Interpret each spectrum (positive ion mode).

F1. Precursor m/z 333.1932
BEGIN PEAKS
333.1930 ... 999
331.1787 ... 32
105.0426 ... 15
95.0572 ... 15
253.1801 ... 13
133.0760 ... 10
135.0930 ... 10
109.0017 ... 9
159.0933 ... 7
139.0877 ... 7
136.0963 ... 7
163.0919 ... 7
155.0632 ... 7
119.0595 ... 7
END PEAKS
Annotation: Tentative composition C17H25N4O3+. This scan alone may not settle the call. tR 4.8 min.

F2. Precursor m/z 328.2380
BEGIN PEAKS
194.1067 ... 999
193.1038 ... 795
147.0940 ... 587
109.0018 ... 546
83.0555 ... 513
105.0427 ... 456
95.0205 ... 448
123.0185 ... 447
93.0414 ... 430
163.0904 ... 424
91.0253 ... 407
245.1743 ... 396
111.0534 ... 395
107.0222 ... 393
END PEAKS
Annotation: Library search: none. No confident formula. Fragments with one fitting formula: 123.0185 C5H3N2O2+. tR 4.5 min.

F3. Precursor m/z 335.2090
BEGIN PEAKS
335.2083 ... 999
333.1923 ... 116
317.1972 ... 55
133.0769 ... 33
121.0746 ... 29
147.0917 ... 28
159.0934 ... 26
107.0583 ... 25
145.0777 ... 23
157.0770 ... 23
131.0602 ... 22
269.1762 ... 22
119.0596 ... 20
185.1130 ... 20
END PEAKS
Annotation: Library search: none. Ranked ion formulas (unconfirmed): C17H27N4O3+ (score 0.35, explains 60%). Losses from the precursor: H2O to 317.1972. Fragments with one fitting formula: 147.0917 C9H11N2+, 131.0602 C8H7N2+, 119.0596 C7H7N2+. tR 4.5 min.

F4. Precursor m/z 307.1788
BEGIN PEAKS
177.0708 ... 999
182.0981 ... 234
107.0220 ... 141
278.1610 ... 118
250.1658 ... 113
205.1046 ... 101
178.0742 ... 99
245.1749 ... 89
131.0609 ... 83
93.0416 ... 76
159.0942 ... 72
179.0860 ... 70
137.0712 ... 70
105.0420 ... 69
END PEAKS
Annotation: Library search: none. No confident formula. Fragments with one fitting formula: 137.0712 C7H9N2O+. tR 4.4 min.

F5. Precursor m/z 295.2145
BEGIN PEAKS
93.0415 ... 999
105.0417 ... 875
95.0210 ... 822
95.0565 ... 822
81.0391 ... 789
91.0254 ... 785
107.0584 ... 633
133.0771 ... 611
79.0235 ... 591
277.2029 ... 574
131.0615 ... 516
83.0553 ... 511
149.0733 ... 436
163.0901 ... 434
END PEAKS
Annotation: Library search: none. No confident formula. Losses from the precursor: H2O to 277.2029. tR 4.5 min.

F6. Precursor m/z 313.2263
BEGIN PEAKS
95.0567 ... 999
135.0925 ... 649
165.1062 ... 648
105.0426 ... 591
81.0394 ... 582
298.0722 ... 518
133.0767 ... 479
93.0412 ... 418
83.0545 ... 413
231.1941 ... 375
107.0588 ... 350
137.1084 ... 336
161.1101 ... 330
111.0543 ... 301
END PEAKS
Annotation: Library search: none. No confident formula. tR 4.7 min.

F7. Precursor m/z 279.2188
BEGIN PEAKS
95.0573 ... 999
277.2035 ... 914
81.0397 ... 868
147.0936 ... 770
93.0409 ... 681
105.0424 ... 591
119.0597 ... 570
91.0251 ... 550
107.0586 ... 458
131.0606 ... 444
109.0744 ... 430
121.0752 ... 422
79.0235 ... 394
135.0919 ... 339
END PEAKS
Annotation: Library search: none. No confident formula. Fragments with one fitting formula: 135.0919 C8H11N2+, 121.0752 C7H9N2+, 119.0597 C7H7N2+. tR 4.5 min.

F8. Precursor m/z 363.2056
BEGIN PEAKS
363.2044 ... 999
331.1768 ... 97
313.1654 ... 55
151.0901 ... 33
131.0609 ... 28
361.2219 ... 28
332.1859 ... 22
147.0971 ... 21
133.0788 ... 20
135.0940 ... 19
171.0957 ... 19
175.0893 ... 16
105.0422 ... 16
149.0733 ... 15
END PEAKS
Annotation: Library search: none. No confident formula. tR 4.7 min.

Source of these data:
Organism: Cortinarius anomalovelatus
Mass spectrometer: impact HD
Study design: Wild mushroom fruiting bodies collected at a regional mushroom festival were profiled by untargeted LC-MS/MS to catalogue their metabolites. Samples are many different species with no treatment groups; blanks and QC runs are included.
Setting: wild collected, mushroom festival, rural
Material: mushroom fruiting body tissue
Extract: methanol
Project: Mount Pisgah Mushrooms 2019 Samples
